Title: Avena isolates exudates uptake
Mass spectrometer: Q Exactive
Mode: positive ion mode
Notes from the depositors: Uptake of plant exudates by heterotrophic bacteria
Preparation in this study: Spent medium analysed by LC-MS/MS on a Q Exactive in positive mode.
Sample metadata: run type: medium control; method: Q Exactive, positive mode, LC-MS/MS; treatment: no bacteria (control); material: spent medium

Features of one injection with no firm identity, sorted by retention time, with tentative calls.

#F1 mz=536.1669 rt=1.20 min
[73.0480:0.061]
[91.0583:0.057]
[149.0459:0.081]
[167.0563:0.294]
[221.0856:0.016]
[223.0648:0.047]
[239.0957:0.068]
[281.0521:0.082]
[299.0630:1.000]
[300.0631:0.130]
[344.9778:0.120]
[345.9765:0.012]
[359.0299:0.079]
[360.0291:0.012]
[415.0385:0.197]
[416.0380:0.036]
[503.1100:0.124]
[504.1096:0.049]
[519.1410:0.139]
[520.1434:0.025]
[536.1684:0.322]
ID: Likely siloxane background ion.

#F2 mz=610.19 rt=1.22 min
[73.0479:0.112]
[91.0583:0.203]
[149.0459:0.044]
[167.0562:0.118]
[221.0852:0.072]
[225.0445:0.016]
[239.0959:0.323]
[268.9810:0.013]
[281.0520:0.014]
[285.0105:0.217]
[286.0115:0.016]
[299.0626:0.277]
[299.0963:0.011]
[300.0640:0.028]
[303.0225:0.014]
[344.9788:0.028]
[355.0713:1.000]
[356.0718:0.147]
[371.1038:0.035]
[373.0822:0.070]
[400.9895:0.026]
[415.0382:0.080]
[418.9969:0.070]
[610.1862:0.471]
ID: Likely siloxane background ion.

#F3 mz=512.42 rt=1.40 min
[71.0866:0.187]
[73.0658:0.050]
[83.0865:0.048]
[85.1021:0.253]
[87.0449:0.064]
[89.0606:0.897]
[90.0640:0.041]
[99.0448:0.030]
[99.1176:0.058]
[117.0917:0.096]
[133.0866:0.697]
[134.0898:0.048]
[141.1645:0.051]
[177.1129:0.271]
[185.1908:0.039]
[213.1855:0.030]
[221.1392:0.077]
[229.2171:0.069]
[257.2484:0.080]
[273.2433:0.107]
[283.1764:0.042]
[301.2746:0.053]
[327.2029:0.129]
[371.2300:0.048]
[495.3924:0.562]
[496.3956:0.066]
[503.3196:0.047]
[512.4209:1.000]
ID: By mass alone: 141.1645 C10H21+, 133.0866 C6H13O3+, 117.0917 C6H13O2+, 99.1176 C7H15+, 89.0606 C4H9O2+, 87.0449 C4H7O2+, 85.1021 C6H13+, 83.0865 C6H11+, 73.0658 C4H9O+, 71.0866 C5H11+. Often a marker: 133.0866 (polyethylene glycol unit), 89.0606 (polyethylene glycol unit); isomers are possible.

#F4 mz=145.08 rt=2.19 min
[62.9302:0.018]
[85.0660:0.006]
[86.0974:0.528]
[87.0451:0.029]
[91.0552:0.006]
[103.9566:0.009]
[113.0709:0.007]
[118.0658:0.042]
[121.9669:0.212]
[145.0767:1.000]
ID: By mass alone: 86.0974 C5H12N+. Often a marker: 86.0974 (leucine or isoleucine immonium); isomers are possible.

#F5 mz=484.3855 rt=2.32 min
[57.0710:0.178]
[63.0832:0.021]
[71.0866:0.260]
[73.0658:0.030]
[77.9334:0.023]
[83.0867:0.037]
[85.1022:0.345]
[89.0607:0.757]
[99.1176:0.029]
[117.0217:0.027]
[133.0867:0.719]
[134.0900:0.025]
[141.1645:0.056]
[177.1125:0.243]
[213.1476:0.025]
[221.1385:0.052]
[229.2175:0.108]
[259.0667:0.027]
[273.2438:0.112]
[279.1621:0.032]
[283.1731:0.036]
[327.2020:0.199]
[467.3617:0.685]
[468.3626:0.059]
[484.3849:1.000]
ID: By mass alone: 141.1645 C10H21+, 133.0867 C6H13O3+, 89.0607 C4H9O2+, 85.1022 C6H13+, 71.0866 C5H11+. Often a marker: 133.0867 (polyethylene glycol unit), 89.0607 (polyethylene glycol unit); isomers are possible.

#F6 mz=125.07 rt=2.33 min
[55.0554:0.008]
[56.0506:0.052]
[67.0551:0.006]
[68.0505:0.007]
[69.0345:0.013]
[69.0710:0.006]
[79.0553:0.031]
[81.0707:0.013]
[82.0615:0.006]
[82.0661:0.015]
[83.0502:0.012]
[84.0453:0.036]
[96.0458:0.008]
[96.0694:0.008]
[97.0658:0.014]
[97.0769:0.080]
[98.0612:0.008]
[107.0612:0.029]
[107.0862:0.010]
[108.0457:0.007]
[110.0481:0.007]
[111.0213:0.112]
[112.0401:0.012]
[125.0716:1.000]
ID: By mass alone: 107.0612 C6H7N2+, 97.0769 C5H9N2+, 97.0658 C6H9O+, 84.0453 C4H6NO+, 83.0502 C5H7O+, 82.0661 C5H8N+, 81.0707 C6H9+, 69.0345 C4H5O+, 68.0505 C4H6N+, 67.0551 C5H7+. Often a marker: 84.0453 (glutamate or glutamine fragment); isomers are possible.

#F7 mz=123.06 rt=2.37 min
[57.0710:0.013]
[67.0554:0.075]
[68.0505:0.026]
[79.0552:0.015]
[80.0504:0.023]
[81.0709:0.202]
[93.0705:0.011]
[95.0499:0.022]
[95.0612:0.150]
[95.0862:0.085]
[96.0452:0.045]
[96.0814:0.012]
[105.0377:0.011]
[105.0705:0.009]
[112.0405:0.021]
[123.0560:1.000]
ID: By mass alone: 57.0710 C4H9+.

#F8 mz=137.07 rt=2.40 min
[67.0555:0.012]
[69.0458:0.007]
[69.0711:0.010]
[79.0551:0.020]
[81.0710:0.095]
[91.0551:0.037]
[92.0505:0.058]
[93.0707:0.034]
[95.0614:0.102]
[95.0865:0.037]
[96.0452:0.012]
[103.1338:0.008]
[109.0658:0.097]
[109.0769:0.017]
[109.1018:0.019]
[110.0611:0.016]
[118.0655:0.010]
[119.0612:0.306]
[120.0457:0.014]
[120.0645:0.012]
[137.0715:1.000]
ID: By mass alone: 119.0612 C7H7N2+, 109.0769 C6H9N2+, 109.0658 C7H9O+, 95.0614 C5H7N2+, 93.0707 C7H9+, 92.0505 C6H6N+, 91.0551 C7H7+, 79.0551 C6H7+.

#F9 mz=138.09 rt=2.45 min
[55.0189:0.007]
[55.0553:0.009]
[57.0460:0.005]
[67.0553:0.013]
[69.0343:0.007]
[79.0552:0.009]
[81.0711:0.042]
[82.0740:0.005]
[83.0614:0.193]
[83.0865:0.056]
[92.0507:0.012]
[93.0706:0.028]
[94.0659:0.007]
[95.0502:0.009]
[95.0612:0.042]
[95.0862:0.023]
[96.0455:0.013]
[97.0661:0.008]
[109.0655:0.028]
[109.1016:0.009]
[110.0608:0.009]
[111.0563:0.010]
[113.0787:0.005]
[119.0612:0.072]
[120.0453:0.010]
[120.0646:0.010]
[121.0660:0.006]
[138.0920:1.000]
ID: By mass alone: 95.0612 C5H7N2+, 92.0507 C6H6N+, 83.0865 C6H11+, 83.0614 C4H7N2+.

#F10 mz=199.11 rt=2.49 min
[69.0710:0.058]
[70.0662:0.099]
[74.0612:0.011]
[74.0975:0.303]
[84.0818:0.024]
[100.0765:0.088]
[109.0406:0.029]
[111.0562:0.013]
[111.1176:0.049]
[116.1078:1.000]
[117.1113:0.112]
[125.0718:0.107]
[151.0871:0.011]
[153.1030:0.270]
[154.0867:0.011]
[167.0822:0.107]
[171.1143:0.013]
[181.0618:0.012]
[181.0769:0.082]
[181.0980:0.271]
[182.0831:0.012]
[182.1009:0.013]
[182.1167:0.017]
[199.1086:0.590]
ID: By mass alone: 153.1030 C8H13N2O+, 125.0718 C6H9N2O+, 116.1078 C6H14NO+, 100.0765 C5H10NO+, 74.0975 C4H12N+, 70.0662 C4H8N+, 69.0710 C5H9+.

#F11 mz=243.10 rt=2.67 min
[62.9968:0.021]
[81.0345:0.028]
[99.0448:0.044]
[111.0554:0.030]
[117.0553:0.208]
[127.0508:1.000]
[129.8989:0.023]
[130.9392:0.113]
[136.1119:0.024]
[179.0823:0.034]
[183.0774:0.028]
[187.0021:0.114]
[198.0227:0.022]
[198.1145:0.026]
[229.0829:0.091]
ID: By mass alone: 127.0508 C5H7N2O2+, 117.0553 C5H9O3+.

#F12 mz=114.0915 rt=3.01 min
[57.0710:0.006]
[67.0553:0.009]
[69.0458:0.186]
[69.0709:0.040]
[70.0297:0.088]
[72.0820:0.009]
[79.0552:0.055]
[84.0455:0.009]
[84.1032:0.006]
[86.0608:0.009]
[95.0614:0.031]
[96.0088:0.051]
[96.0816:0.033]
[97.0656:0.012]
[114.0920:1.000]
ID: By mass alone: 97.0656 C6H9O+, 96.0816 C6H10N+, 70.0297 C3H4NO+, 69.0709 C5H9+, 69.0458 C3H5N2+.

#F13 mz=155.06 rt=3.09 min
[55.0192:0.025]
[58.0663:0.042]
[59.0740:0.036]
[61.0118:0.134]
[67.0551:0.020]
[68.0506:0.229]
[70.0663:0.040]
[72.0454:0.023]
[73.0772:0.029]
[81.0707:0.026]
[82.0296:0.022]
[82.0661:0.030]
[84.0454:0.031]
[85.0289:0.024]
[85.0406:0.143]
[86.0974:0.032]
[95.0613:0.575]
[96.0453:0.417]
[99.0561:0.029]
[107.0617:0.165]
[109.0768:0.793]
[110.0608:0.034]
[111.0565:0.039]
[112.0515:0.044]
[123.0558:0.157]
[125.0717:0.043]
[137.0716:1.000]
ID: By mass alone: 96.0453 C5H6NO+.

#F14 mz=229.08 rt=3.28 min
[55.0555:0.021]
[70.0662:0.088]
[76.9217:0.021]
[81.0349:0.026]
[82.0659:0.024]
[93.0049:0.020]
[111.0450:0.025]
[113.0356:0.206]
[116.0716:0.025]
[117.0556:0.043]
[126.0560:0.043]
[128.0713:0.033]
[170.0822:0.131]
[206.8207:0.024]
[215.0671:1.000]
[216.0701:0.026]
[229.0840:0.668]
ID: By mass alone: 70.0662 C4H8N+.

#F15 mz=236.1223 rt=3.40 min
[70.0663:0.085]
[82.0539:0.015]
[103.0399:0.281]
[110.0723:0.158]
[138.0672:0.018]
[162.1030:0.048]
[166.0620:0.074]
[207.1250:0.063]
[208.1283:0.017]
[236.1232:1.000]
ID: Best ion formula, uncertain: C11H15N4O2+. The selected precursor is its M+1 isotope peak.

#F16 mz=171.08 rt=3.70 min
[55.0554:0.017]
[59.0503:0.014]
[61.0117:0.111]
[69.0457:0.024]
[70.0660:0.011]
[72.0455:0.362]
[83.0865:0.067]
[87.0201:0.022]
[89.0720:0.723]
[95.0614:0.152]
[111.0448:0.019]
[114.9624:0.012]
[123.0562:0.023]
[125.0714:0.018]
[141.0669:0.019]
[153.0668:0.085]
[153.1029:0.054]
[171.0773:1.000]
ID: By mass alone: 83.0865 C6H11+.

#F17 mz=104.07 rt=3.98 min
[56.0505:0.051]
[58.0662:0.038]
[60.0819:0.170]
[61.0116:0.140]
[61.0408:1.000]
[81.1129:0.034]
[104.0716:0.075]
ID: By mass alone: 60.0819 C3H10N+, 56.0505 C3H6N+.

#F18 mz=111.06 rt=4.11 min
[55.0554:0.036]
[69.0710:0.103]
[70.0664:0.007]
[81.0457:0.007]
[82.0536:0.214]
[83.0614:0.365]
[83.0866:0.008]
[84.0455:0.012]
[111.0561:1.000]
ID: Unknown.

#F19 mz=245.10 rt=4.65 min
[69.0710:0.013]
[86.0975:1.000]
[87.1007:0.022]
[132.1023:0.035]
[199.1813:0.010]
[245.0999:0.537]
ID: By mass alone: 86.0975 C5H12N+. Often a marker: 86.0975 (leucine or isoleucine immonium); isomers are possible.
